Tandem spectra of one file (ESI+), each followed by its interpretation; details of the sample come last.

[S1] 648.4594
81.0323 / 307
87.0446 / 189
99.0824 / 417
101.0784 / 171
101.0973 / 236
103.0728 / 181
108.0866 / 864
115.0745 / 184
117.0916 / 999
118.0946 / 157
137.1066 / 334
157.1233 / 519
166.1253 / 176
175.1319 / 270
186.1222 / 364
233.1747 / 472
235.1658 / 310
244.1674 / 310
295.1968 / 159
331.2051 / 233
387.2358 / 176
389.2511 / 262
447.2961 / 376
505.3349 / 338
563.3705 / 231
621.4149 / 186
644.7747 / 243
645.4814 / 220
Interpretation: Fragments with one fitting formula: 137.1066 C8H13N2+, 87.0446 C4H7O2+. Elutes at 554 s.

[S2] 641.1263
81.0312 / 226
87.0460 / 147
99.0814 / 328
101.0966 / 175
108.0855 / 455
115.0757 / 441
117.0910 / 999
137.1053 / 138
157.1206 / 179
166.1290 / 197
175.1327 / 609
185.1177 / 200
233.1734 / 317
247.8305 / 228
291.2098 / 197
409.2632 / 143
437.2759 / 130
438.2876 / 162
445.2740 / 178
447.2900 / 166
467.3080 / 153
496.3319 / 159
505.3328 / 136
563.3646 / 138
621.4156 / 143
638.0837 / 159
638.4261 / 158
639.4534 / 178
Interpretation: Fragments with one fitting formula: 117.0910 C6H13O2+, 115.0757 C6H11O2+, 101.0966 C6H13O+. Elutes at 556 s.

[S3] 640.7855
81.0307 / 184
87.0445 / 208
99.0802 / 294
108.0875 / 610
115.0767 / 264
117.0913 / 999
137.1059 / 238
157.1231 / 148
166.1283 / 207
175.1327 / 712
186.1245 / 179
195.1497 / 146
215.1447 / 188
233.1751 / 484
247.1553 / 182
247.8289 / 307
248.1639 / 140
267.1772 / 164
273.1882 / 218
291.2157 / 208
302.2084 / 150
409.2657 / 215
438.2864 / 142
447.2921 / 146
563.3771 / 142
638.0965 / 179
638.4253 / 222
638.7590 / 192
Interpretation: Fragments with one fitting formula: 117.0913 C6H13O2+, 99.0802 C6H11O+, 87.0445 C4H7O2+. Elutes at 558 s.

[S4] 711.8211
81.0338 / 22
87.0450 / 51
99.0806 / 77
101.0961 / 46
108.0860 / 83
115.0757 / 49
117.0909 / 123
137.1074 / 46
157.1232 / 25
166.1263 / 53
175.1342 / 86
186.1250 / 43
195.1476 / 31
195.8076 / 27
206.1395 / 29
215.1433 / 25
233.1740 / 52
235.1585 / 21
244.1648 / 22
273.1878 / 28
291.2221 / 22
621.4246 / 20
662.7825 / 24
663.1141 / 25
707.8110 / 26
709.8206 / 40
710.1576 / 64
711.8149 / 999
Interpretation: Fragments with one fitting formula: 137.1074 C8H13N2+, 117.0909 C6H13O2+, 115.0757 C6H11O2+, 101.0961 C6H13O+, 99.0806 C6H11O+, 81.0338 C5H5O+. Elutes at 557 s.

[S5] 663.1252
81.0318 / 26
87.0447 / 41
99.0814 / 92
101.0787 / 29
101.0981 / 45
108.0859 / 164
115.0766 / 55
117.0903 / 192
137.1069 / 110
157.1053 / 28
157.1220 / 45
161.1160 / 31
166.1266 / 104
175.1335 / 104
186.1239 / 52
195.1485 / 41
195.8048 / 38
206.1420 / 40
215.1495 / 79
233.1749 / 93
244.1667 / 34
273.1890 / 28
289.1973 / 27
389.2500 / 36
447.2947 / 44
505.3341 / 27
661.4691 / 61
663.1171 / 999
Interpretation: Fragments with one fitting formula: 157.1220 C9H17O2+, 137.1069 C8H13N2+. Elutes at 553 s.

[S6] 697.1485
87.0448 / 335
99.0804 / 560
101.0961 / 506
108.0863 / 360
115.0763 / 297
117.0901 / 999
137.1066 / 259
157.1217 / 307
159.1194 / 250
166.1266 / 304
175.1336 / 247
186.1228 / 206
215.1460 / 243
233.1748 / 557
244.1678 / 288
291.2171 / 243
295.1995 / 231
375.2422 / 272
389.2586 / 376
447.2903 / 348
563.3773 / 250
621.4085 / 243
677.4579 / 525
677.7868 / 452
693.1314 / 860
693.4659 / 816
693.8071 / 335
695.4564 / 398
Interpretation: Fragments with one fitting formula: 137.1066 C8H13N2+, 101.0961 C6H13O+, 99.0804 C6H11O+. Elutes at 556 s.

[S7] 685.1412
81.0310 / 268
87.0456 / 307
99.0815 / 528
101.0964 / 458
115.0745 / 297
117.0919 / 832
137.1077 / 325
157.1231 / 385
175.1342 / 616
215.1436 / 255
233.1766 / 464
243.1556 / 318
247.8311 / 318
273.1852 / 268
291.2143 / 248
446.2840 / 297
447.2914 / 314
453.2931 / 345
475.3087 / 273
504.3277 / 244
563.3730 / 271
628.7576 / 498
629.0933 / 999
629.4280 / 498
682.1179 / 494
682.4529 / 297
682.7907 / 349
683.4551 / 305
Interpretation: Fragments with one fitting formula: 137.1077 C8H13N2+, 101.0964 C6H13O+. Elutes at 551 s.

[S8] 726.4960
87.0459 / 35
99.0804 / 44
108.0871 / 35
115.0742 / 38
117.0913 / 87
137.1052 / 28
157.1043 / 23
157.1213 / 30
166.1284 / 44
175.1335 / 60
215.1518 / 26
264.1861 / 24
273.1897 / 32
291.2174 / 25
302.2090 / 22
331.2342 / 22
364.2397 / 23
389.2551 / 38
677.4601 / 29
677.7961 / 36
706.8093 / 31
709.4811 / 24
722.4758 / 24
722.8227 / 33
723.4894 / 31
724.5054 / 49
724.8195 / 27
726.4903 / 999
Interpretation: Fragments with one fitting formula: 117.0913 C6H13O2+, 99.0804 C6H11O+. Elutes at 555 s.

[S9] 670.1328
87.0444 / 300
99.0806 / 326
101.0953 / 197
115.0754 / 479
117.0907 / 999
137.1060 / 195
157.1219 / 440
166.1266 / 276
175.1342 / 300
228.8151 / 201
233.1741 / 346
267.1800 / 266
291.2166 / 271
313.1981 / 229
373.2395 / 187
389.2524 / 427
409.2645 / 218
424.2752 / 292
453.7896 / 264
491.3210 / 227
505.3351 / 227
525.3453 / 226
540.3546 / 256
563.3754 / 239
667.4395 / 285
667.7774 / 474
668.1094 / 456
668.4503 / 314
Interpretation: Fragments with one fitting formula: 157.1219 C9H17O2+, 117.0907 C6H13O2+, 115.0754 C6H11O2+, 99.0806 C6H11O+, 87.0444 C4H7O2+. Elutes at 551 s.

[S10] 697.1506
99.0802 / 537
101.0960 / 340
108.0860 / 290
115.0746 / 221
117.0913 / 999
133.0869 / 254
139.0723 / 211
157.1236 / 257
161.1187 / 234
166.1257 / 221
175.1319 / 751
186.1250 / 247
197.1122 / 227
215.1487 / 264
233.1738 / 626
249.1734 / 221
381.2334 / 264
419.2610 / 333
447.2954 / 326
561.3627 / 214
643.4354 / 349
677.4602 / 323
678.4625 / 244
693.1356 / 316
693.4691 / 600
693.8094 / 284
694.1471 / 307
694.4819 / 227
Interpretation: Fragments with one fitting formula: 117.0913 C6H13O2+, 101.0960 C6H13O+, 99.0802 C6H11O+. Elutes at 557 s.

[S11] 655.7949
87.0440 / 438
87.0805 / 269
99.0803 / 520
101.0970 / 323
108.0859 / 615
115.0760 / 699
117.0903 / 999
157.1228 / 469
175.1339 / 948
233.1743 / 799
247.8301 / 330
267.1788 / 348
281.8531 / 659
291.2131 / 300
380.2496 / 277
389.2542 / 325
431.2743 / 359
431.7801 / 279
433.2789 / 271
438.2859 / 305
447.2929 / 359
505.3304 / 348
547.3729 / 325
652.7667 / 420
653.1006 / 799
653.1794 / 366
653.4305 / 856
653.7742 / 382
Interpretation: Fragments with one fitting formula: 99.0803 C6H11O+, 87.0805 C5H11O+, 87.0440 C4H7O2+. Elutes at 553 s.

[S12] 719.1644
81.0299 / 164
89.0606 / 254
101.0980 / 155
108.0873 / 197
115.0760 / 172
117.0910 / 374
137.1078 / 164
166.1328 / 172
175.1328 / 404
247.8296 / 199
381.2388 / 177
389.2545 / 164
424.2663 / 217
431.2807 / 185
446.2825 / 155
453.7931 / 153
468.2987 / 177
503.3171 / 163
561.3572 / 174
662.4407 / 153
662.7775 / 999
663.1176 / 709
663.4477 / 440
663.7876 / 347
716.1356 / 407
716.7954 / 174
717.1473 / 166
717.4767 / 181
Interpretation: Ion formula probably C36H31O16+. A better scan would help confirm this. Some main peaks are unassigned, so the spectrum may be mixed. Elutes at 556 s.

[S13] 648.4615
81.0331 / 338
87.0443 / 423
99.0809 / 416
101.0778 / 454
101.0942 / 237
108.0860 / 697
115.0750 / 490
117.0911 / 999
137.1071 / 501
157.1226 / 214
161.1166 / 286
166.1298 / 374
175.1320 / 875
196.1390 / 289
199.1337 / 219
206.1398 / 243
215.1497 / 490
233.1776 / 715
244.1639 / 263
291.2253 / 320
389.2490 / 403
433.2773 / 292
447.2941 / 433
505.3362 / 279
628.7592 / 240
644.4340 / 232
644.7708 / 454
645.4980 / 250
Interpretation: Fragments with one fitting formula: 157.1226 C9H17O2+, 137.1071 C8H13N2+, 117.0911 C6H13O2+, 115.0750 C6H11O2+, 99.0809 C6H11O+, 87.0443 C4H7O2+. Elutes at 554 s.

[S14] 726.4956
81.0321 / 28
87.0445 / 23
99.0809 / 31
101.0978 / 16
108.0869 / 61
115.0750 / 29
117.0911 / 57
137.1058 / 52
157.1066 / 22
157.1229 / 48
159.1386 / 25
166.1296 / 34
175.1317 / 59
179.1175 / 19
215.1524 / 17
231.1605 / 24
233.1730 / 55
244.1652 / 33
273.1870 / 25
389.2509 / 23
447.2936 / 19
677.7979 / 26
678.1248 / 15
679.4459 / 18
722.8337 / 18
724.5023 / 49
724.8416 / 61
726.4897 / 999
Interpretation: Fragments with one fitting formula: 117.0911 C6H13O2+, 115.0750 C6H11O2+, 99.0809 C6H11O+, 87.0445 C4H7O2+. Elutes at 556 s.

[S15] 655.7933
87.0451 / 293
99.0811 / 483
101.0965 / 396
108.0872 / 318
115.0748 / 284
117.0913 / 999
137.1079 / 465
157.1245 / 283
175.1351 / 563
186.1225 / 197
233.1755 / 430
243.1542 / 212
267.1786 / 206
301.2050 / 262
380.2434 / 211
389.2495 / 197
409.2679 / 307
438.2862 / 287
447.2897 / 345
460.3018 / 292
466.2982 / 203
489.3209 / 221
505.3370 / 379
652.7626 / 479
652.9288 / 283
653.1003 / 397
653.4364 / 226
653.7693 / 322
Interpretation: Fragments with one fitting formula: 117.0913 C6H13O2+, 101.0965 C6H13O+. Elutes at 554 s.
